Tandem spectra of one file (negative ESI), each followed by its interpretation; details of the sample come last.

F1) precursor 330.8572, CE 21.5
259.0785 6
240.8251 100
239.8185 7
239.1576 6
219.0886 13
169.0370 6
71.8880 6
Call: Reads as inorganic or metal-containing ion. This scan alone may not settle the call. Eluted at 16.2 min.

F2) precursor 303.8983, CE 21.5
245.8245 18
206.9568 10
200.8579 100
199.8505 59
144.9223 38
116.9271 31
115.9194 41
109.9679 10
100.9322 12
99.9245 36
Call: Reads as inorganic or metal-containing ion. Eluted at 16.2 min.

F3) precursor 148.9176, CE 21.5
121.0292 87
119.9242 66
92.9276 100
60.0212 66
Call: Reads as inorganic or metal-containing ion. This scan alone may not settle the call. Eluted at 16.2 min.

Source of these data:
Sample origin: Solanum lycopersicum
Mass spectrometer: Thermo Q Exactive Plus Orbitrap
Extract: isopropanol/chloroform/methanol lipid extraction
Method: C30 reversed phase, negative mode
Treatment: control (no waterlogging)
Strain: Moneymaker
Material: roots
Sample: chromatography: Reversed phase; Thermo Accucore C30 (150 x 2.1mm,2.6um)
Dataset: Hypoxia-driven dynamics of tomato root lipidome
